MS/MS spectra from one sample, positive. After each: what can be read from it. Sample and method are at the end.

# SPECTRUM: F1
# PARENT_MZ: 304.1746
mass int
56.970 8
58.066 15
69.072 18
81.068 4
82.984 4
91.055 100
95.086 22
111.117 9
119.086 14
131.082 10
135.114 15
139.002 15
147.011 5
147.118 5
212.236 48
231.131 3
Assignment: Small ions: 147.118 C11H15+, 111.117 C8H15+, 95.086 C7H11+, 91.055 C7H7+, 69.072 C5H9+, 58.066 C3H8N+. It comes off at 400 s.

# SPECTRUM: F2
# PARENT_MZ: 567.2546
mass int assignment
83.089 3
95.090 6
103.056 4 C8H7+
131.051 37 C9H7O+
133.066 8 C9H9O+
161.057 10 C8H10NaO2+
161.068 3
163.074 13
179.074 4
185.050 5
270.244 10
280.268 12
281.266 3
291.100 9
321.116 3
465.214 4
509.325 6
567.254 100 C30H40NaO9+ precursor
Assignment: Tentatively COc1cc(C(O)C(COC(=O)CC(C)C)Oc2ccc(C=CCOC(=O)CC(C)C)cc2OC)ccc1O (C30H40O9, [M+Na]+). A better scan would help confirm this. Estimated probability 0.57. It comes off at 401 s.
Chance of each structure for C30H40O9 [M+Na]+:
  COc1cc(C(O)C(COC(=O)CC(C)C)Oc2ccc(C=CCOC(=O)CC(C)C)cc2OC)ccc1O, p=0.57
  not listed, p=0.43

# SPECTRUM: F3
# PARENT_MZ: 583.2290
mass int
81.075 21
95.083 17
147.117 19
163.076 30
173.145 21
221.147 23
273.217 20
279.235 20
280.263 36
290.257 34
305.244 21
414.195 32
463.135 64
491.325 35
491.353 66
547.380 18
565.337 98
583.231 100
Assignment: Composition C30H40KO9+; not identified further. Another ion of the same compound would help confirm this. It comes off at 401 s.

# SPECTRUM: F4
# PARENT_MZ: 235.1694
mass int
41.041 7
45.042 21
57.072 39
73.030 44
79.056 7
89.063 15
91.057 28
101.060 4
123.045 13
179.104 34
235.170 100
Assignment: Ion C15H23O2+, likely [M+H]+ of C15H22O2; structure open. It comes off at 402 s.

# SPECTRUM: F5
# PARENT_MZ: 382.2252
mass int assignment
69.072 3
107.089 10
109.990 8 CH4NO3S+
189.126 11 C13H17O+
314.180 28 C16H28NO3S+
316.194 21 C16H30NO3S+
318.213 100 C16H32NO3S+
322.261 14 C16H36NO5+
334.203 15 C16H32NO4S+
336.221 26 C16H34NO4S+
364.200 11
364.216 11 C17H34NO5S+
382.223 12 C17H36NO6S+ precursor
Assignment: Tentative composition C17H36NO6S+. Estimated probability 0.68. It comes off at 402 s.

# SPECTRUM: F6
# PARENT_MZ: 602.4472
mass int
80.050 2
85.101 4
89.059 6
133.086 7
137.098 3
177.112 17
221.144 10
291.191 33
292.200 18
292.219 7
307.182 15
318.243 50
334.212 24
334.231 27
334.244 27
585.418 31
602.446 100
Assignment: Precursor loses NH3 to 585.418. Small ions: 89.059 C4H9O2+, 85.101 C6H13+. It comes off at 402 s.

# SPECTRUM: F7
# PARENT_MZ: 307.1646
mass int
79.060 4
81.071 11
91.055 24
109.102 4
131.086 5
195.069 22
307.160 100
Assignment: Candidate ion formulas, none certain: C16H23N2O4+, score 0.61. If right, neutral C16H22N2O4, [M+H]+. Under C16H23N2O4+: assigned ions: 131.086 C10H11+, 109.102 C8H13+, 91.055 C7H7+, 81.071 C6H9+. It comes off at 404 s.

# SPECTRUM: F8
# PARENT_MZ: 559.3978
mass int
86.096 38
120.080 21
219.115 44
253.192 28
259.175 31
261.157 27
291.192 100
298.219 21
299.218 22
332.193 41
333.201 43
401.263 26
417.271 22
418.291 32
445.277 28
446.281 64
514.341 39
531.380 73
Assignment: Precursor loses C2H7N to 514.341. Small ions: 86.096 C5H12N+. It comes off at 404 s.

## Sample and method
Source given for the study: unidentified soil organisms
Mass spectrometer: TripleTOF 5600
Method: positive mode, TripleTOF 5600
Material: soil
Title: Nitrogen deposition soil samples
